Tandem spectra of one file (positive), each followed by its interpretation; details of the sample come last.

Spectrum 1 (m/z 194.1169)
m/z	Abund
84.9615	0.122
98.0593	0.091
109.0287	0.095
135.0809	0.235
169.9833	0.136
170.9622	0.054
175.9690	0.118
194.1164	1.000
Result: Fragments: 135.0809 C9H11O+, 109.0287 C6H5O2+, 98.0593 C5H8NO+. Best ion formula, uncertain: C11H16NO2+. Eluted at 332 s.

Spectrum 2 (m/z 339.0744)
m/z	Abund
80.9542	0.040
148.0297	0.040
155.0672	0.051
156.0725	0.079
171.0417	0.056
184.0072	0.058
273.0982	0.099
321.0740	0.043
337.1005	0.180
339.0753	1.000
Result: Main product ions: 273.0982 C13H13N4O3+, 184.0072 C7H6NO3S+. Best ion formula, uncertain: C13H15N4O5S+. Eluted at 185 s.

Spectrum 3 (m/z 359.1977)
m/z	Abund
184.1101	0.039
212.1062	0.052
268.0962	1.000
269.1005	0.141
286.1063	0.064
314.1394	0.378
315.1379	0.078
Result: Neutral losses: C2H7N to 314.1394. Fragments: 314.1394 C18H20NO4+, 286.1063 C16H16NO4+, 212.1062 C14H14NO+. The ion is C20H27N2O4+. Much of the strong signal is not assigned to this ion. Eluted at 345 s.

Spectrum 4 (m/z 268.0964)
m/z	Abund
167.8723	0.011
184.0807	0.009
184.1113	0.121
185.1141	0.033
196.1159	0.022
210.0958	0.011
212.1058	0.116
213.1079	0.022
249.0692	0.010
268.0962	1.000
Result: Best ion formula, uncertain: C16H14NO3+. A better scan would help confirm this. Eluted at 303 s.
Chance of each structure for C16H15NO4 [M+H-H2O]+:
  Coumarin 343, O=C(O)c1cc2cc3c4c(c2oc1=O)CCCN4CCC3, p=0.30
  other, p=0.70

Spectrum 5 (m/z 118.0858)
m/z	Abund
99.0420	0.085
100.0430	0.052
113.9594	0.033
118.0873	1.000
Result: The ion is C5H12NO2+. Eluted at 277 s.

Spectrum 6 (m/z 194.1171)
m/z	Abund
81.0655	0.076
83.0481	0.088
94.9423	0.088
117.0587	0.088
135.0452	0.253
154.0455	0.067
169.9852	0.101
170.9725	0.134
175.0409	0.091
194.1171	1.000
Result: Peaks explained: 135.0452 C8H7O2+, 83.0481 C5H7O+. Best ion formula, uncertain: C11H16NO2+. Eluted at 331 s.

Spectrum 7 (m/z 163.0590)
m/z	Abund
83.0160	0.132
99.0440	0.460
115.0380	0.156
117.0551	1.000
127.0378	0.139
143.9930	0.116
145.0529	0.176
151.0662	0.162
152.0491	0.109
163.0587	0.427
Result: Neutral losses: 2 H2O to 127.0378, CH2O2 + H2O to 99.0440. The ion is C6H11O5+. A better scan would help confirm this. Eluted at 226 s.

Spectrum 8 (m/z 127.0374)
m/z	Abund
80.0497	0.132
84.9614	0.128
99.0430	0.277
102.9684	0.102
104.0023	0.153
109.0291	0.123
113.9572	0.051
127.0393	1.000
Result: Neutral losses: CO to 99.0430. Best ion formula, uncertain: C6H7O3+. A better scan would help confirm this. Eluted at 214 s.

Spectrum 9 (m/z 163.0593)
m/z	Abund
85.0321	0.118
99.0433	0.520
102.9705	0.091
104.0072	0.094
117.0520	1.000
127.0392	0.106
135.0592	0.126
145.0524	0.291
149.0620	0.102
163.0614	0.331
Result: Neutral losses: 2 H2O to 127.0392, CH2O2 + H2O to 99.0433. The ion is C6H11O5+. Another ion of the same compound would help confirm this. Eluted at 193 s.

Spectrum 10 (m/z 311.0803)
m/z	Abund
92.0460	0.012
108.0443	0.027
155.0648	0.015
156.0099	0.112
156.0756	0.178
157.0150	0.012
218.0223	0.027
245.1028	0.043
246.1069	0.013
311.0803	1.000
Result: Assigned ions: 245.1028 C12H13N4O2+, 156.0756 C6H10N3O2+. Likely Sulfadimethoxine, COc1cc(NS(=O)(=O)c2ccc(N)cc2)nc(OC)n1 (C12H14N4O4S, [M+H]+). Likely class: Benzene and substituted derivatives. Eluted at 188 s.
Chance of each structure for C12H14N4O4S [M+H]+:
  Sulfadimethoxine, COc1cc(NS(=O)(=O)c2ccc(N)cc2)nc(OC)n1, p=0.79
  sulphamoprine, COc1cc(OC)nc(NS(=O)(=O)c2ccc(N)cc2)n1, p=0.09
  Sulfadoxine, COc1ncnc(NS(=O)(=O)c2ccc(N)cc2)c1OC, p=0.05
  other, p=0.07

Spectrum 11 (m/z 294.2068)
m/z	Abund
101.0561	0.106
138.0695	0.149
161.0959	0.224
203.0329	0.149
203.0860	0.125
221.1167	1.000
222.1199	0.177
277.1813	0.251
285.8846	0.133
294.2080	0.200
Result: Neutral losses: NH3 to 277.1813. Assigned ions: 277.1813 C17H25O3+, 221.1167 C13H17O3+, 161.0959 C11H13O+. Best ion formula, uncertain: C17H28NO3+. Eluted at 299 s.

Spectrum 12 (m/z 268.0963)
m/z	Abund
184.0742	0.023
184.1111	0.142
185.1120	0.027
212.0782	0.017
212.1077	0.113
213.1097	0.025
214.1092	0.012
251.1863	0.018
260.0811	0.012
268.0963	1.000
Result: Best ion formula, uncertain: C16H14NO3+. A better scan would help confirm this. Eluted at 305 s.
Chance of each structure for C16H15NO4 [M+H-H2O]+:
  Coumarin 343, O=C(O)c1cc2cc3c4c(c2oc1=O)CCCN4CCC3, p=0.30
  other, p=0.70

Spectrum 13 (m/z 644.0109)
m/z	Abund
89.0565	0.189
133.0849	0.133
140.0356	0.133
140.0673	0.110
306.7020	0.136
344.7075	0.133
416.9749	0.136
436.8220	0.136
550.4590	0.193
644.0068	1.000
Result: Unassigned. Eluted at 324 s.

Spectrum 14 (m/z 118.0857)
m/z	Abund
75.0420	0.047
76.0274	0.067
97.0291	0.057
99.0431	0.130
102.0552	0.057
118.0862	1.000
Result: Best ion formula, uncertain: C5H12NO2+. Eluted at 312 s.

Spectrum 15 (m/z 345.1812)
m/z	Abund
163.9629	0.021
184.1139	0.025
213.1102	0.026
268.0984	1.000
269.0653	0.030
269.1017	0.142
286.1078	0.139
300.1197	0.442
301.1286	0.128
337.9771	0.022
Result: Neutral losses: C3H9N to 286.1078. Assigned ions: 300.1197 C17H18NO4+, 286.1078 C16H16NO4+, 268.0984 C16H14NO3+. Best ion formula, uncertain: C19H25N2O4+. Eluted at 305 s.

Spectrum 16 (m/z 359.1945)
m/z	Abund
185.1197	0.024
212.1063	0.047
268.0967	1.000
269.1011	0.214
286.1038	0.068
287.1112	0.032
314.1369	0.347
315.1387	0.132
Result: Neutral losses: C2H7N to 314.1369. Fragment formulas: 314.1369 C18H20NO4+, 212.1063 C14H14NO+. The ion is C20H27N2O4+. Much of the strong signal is not assigned to this ion. Eluted at 341 s.

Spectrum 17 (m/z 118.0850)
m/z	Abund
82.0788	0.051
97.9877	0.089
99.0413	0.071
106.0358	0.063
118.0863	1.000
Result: Best ion formula, uncertain: C5H12NO2+. A better scan would help confirm this. Eluted at 213 s.

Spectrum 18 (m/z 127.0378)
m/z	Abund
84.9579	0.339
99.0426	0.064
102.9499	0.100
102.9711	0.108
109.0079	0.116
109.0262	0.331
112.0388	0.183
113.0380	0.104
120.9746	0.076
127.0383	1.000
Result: Neutral losses: H2O to 109.0262, CO to 99.0426. Best ion formula, uncertain: C6H7O3+. A better scan would help confirm this. Eluted at 266 s.

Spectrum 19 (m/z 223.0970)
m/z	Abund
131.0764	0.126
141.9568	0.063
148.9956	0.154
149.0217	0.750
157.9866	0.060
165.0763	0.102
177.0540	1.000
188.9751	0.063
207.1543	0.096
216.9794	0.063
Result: Neutral losses: C2H6O to 177.0540. Formula candidates: C12H15O4+ 0.50. Eluted at 307 s.

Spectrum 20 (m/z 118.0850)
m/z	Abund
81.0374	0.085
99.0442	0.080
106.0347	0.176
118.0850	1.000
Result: Best ion formula, uncertain: C5H12NO2+. A better scan would help confirm this. Eluted at 279 s.

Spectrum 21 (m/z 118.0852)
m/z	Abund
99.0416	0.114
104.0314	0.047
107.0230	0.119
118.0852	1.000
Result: Best ion formula, uncertain: C5H12NO2+. A better scan would help confirm this. Eluted at 310 s.

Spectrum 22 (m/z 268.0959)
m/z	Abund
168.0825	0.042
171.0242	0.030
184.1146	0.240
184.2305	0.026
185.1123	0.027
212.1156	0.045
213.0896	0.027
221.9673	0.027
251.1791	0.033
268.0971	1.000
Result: Best ion formula, uncertain: C16H14NO3+. A better scan would help confirm this. Eluted at 302 s.

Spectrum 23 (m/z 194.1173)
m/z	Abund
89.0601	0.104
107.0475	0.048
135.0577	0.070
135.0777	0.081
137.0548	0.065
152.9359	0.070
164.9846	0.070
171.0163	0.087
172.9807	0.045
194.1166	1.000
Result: Best ion formula, uncertain: C11H16NO2+. Eluted at 333 s.

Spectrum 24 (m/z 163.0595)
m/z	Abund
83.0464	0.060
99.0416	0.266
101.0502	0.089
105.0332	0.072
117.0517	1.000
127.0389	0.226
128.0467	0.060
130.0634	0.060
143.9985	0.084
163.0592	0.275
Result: Neutral losses: 2 H2O to 127.0389. The ion is C6H11O5+. A better scan would help confirm this. Eluted at 257 s.

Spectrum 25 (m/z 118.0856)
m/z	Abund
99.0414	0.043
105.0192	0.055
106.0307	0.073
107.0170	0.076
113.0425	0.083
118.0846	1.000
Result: Best ion formula, uncertain: C5H12NO2+. A better scan would help confirm this. Eluted at 216 s.

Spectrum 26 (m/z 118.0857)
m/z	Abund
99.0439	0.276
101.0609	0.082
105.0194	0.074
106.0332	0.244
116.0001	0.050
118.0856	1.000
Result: Best ion formula, uncertain: C5H12NO2+. Eluted at 183 s.

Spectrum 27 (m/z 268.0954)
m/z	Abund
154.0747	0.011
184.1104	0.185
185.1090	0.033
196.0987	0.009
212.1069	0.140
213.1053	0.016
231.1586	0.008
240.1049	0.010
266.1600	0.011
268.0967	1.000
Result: Best ion formula, uncertain: C16H14NO3+. Another ion of the same compound would help confirm this. Eluted at 340 s.

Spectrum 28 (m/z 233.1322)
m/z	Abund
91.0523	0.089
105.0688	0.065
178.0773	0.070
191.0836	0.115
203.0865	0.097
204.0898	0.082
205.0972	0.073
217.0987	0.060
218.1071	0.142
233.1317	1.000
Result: Peaks explained: 203.0865 C16H11+, 191.0836 C15H11+. Best ion formula, uncertain: C18H17+. Eluted at 260 s.

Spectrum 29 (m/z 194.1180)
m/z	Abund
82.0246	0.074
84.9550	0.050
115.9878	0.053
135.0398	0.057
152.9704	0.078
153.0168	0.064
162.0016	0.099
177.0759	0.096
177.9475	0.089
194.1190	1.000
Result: Best ion formula, uncertain: C11H16NO2+. A better scan would help confirm this. Eluted at 251 s.

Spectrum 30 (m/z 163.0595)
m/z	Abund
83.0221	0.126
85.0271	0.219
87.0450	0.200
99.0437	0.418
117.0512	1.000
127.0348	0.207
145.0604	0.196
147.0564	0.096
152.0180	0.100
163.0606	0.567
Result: Neutral losses: CH2O2 + H2O to 99.0437. The ion is C6H11O5+. A better scan would help confirm this. Eluted at 324 s.

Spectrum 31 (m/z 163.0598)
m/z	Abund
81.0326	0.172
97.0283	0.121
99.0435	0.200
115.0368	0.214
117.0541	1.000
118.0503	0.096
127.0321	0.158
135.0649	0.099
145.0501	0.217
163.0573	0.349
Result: Neutral losses: H2O to 145.0501, CH2O2 to 117.0541, CH2O2 + H2O to 99.0435. The ion is C6H11O5+. A better scan would help confirm this. Eluted at 323 s.

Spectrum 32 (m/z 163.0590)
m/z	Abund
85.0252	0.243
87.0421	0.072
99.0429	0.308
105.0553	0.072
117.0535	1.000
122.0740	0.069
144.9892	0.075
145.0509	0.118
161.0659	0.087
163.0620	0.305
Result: Neutral losses: CH2O2 to 117.0535, CH2O2 + H2O to 99.0429. Assigned ions: 117.0535 C5H9O3+, 105.0553 C4H9O3+, 99.0429 C5H7O2+. Best ion formula, uncertain: C6H11O5+. Eluted at 292 s.

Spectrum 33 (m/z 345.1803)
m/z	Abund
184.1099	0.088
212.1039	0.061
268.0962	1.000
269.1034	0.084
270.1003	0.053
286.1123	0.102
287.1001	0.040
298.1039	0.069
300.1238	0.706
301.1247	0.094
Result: Neutral losses: C2H7N to 300.1238. Peaks explained: 300.1238 C17H18NO4+, 268.0962 C16H14NO3+, 184.1099 C13H14N+. Best ion formula, uncertain: C19H25N2O4+. Eluted at 306 s.

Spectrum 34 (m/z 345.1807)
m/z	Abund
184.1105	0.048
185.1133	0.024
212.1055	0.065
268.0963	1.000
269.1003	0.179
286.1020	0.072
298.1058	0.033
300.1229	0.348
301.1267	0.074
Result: Neutral losses: C2H7N to 300.1229. Best ion formula, uncertain: C19H25N2O4+. Eluted at 304 s.
Chance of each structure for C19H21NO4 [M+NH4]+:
  CC(C)OC(=O)c1cc2cc3c4c(c2oc1=O)CCCN4CCC3, p=0.43
  other, p=0.57

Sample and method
Species: Homo sapiens
Acquired on: maXis
Study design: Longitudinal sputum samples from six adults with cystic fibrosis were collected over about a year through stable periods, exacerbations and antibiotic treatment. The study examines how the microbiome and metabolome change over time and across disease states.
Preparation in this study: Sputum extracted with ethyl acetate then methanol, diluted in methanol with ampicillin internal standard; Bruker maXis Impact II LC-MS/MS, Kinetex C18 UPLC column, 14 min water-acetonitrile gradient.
Sample: material: sputum; clinical group: cystic fibrosis; method: Bruker maXis Impact II, C18 reversed-phase LC-MS/MS; extract: ethyl acetate and methanol
Project: Longitudinal CF Sputum Samples
Keywords: Cystic Fibrosis
Accession: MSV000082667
